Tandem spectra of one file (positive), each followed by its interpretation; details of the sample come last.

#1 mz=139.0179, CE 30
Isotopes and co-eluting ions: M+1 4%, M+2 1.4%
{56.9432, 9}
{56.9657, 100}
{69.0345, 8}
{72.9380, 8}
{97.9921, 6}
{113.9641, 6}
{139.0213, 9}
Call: Reads as inorganic or metal-containing ion. Estimated probability 0.80. Retention time: 6.5 min.

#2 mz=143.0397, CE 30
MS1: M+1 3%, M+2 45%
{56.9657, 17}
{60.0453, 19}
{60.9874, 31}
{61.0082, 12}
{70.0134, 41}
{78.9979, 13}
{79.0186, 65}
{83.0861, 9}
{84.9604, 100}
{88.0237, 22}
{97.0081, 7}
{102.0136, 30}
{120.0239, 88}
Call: Unassigned. Retention time: 6.5 min.

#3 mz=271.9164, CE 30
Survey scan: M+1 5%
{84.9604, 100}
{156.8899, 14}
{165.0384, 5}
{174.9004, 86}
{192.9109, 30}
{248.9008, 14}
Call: Reads as inorganic or metal-containing ion. Estimated probability 0.80. Retention time: 6.5 min.

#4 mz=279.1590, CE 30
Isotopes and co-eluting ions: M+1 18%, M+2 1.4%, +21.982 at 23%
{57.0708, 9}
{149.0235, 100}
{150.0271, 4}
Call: Tentatively Dibutyl phthalate, CCCCOC(=O)c1ccccc1C(=O)OCCCC or a related isomer (C16H22O4, [M+H]+). Likely class: Benzene and substituted derivatives. Estimated probability 0.68. Retention time: 6.5 min.
Structure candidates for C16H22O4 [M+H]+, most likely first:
Dibutyl phthalate, CCCCOC(=O)c1ccccc1C(=O)OCCCC, p=0.68
Diisobutyl phthalate, CC(C)COC(=O)c1ccccc1C(=O)OCC(C)C, p=0.09
other, p=0.23
Peak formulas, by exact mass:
57.0708: C4H9+
149.0235: C8H5O3+

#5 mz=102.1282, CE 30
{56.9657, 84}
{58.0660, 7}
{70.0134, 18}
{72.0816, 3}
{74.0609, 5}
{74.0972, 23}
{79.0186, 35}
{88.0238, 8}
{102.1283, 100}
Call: Tentative composition C6H16N+. This spectrum alone may not be enough to confirm it. The spectrum may be mixed. Retention time: 6.5 min.

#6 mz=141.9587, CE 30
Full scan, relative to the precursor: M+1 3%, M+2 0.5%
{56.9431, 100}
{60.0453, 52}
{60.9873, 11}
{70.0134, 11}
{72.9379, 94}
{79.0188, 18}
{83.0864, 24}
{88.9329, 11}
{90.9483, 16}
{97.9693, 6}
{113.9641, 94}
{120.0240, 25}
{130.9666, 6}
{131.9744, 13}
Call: Reads as inorganic or metal-containing ion. Estimated probability 0.80. Retention time: 6.5 min.

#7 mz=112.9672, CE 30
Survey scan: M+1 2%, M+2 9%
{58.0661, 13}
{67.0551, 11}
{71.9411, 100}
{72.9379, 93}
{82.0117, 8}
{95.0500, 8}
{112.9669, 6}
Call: Reads as inorganic or metal-containing ion. Estimated probability 0.80. Retention time: 6.5 min.

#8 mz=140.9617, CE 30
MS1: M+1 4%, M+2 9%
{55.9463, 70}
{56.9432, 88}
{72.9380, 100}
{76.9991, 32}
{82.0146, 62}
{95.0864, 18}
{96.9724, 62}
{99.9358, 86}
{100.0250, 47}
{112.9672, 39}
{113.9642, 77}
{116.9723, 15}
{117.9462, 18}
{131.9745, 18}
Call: Reads as inorganic or metal-containing ion. Estimated probability 0.80. Retention time: 6.5 min.

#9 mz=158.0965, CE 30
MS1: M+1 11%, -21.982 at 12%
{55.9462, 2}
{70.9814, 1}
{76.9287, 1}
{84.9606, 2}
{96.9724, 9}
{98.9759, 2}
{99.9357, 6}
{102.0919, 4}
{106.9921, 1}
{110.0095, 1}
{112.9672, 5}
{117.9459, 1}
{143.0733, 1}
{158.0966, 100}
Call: Tentative composition C11H12N+. May be an in-source fragment. Retention time: 6.5 min.

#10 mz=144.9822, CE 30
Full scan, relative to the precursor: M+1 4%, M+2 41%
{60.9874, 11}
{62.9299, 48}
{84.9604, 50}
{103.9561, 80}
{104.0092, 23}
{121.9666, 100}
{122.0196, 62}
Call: Reads as inorganic or metal-containing ion. This scan alone may not settle the call. Estimated probability 0.78. Retention time: 6.5 min.

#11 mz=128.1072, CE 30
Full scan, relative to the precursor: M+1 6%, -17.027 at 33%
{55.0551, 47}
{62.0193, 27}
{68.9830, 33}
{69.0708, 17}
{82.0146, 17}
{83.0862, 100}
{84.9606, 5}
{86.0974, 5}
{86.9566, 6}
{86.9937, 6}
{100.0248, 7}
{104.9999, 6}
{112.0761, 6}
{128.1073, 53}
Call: Tentative composition C7H14NO+. Estimated probability 0.86. Retention time: 6.5 min.
Peak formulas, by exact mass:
55.0551: C4H7+ (loss of C3H7NO)
69.0708: C5H9+ (loss of C2H5NO)
83.0862: C6H11+ (loss of CH3NO)
86.0974: C5H12N+ (loss of C2H2O)
112.0761: C6H10NO+ (loss of CH4)
128.1073: precursor

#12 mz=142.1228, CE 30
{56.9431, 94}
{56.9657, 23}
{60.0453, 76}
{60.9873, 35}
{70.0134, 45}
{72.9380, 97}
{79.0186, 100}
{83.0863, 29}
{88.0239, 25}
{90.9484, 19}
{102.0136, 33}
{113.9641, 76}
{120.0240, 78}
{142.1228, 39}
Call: Tentative composition C8H16NO+. This scan alone may not settle the call. Some main peaks are unassigned, so the spectrum may be mixed. The spectrum may be mixed. Retention time: 6.5 min.

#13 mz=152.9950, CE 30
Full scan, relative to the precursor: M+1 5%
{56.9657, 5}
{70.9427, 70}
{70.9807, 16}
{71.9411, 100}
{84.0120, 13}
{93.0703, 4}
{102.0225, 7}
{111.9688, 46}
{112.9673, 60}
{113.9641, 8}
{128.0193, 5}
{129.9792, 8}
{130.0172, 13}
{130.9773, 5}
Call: Reads as inorganic or metal-containing ion. Estimated probability 0.80. Retention time: 6.5 min.

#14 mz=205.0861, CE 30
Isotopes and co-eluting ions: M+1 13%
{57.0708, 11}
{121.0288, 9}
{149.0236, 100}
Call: Likely Monobutyl phthalate, CCCCOC(=O)c1ccccc1C(=O)O or a close isomer (C12H14O4, [M+H-H2O]+). Likely class: Benzene and substituted derivatives. Estimated probability 0.86. Retention time: 6.5 min.
Structure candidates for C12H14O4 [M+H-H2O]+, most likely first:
Monobutyl phthalate, CCCCOC(=O)c1ccccc1C(=O)O, p=0.48
other, p=0.52
Peak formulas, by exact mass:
57.0708: C4H9+
121.0288: C7H5O2+ (loss of C5H8O)
149.0236: C8H5O3+ (loss of C4H8)

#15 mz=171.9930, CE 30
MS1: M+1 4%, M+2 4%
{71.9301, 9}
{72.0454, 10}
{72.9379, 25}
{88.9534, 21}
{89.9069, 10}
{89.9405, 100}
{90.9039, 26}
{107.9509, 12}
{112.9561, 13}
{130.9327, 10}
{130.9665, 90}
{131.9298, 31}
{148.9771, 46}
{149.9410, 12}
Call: Reads as inorganic or metal-containing ion. Estimated probability 0.80. Retention time: 6.5 min.

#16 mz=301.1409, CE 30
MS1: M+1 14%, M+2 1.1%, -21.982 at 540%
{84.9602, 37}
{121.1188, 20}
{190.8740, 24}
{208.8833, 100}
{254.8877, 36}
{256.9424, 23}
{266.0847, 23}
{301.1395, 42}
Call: The ion is C16H22NaO4+. Another ion of the same compound would help confirm this. Some main peaks are unassigned, so the spectrum may be mixed. Retention time: 6.5 min.

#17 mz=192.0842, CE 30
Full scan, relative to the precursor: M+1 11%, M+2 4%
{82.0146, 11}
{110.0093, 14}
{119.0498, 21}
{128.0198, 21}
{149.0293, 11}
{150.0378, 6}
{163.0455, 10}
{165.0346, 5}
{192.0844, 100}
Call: Tentative composition C11H14NS+. This spectrum alone may not be enough to confirm it. Retention time: 6.6 min.

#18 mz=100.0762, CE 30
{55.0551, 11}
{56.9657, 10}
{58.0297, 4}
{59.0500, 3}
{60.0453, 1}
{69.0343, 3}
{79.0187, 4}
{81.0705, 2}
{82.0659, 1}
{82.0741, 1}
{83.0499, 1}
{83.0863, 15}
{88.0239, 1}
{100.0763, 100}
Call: Tentative composition C5H10NO+. The spectrum may be mixed. Retention time: 6.6 min.

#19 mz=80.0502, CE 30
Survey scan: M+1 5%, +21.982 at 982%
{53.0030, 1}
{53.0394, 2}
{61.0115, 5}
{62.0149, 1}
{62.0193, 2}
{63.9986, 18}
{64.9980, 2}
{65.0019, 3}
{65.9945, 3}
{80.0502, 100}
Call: Neutral losses: HCN to 53.0394. Fragments with one fitting formula: 53.0394 C4H5+. Retention time: 6.6 min.

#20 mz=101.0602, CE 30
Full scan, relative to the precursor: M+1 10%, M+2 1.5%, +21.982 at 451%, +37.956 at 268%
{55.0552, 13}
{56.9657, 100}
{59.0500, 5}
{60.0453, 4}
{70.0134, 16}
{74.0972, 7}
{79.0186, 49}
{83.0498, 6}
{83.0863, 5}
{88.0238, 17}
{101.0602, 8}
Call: Likely formula C5H8O2 ([M+H]+, ion C5H9O2+). Some main peaks are unassigned, so the spectrum may be mixed. Retention time: 6.6 min.

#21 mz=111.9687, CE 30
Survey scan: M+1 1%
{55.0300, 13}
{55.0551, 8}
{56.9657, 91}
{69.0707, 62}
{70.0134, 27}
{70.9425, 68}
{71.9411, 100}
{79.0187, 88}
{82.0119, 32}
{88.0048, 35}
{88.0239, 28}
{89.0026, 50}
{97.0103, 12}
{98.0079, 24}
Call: Unknown. Retention time: 6.6 min.

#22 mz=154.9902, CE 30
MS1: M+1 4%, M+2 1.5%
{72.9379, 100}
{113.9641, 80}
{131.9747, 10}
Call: Reads as inorganic or metal-containing ion. Estimated probability 0.80. Retention time: 6.6 min.

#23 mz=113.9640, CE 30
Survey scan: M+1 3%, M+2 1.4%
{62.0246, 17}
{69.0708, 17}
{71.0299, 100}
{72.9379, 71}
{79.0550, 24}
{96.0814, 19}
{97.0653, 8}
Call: No confident match or formula. Retention time: 6.6 min.

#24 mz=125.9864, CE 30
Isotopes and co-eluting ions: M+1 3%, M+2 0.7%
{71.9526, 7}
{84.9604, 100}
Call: Reads as inorganic or metal-containing ion. Estimated probability 0.65. Retention time: 6.6 min.

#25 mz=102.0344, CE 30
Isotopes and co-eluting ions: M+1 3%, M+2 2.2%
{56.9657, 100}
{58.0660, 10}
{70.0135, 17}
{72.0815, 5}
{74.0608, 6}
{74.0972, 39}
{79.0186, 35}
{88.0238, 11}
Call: Unknown. Retention time: 6.6 min.

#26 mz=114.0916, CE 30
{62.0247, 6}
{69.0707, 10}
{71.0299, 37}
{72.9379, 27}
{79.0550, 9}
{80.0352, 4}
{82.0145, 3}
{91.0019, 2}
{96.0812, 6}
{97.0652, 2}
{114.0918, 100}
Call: Tentative composition C6H12NO+. The spectrum may be mixed. Retention time: 6.6 min.

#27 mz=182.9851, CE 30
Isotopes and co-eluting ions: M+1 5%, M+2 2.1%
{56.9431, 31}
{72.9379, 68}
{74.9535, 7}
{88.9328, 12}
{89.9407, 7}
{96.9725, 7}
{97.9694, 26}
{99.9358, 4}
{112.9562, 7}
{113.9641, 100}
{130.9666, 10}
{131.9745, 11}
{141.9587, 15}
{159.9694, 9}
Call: Reads as inorganic or metal-containing ion. Estimated probability 0.80. Retention time: 6.6 min.

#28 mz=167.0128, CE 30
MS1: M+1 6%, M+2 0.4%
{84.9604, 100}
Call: Reads as inorganic or metal-containing ion. Estimated probability 0.80. Retention time: 6.6 min.

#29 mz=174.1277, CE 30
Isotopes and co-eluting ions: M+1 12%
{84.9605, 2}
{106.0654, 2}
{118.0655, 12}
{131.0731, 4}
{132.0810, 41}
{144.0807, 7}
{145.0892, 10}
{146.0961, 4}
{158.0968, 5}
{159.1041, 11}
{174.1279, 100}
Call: [M+H]+ of C12H15N, probably 2,2,4-Trimethyl-1,2-dihydroquinoline, CC1=CC(C)(C)Nc2ccccc21. Likely class: Quinolines and derivatives. Estimated probability 0.88. Retention time: 6.6 min.
Structure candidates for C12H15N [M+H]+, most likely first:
2,2,4-Trimethyl-1,2-dihydroquinoline, CC1=CC(C)(C)Nc2ccccc21, p=0.88
other, p=0.12
Peak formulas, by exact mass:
106.0654: C7H8N+ (loss of C5H8)
118.0655: C8H8N+ (loss of C4H8)
131.0731: C9H9N+•
132.0810: C9H10N+ (loss of C3H6)
144.0807: C10H10N+ (loss of C2H6)
145.0892: C10H11N+•
146.0961: C10H12N+ (loss of C2H4)
158.0968: C11H12N+ (loss of CH4)
159.1041: C11H13N+•
174.1279: precursor

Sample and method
Organism: Homo sapiens
Instrument: Thermo Q Exactive Orbitrap
Material: cultured cells
Time: 24 h
Strain: 5637 bladder cancer cell line
Treatment: normoxia (control)
Method: positive mode, reversed phase
Run details: sample source: 5637 cells
Dataset: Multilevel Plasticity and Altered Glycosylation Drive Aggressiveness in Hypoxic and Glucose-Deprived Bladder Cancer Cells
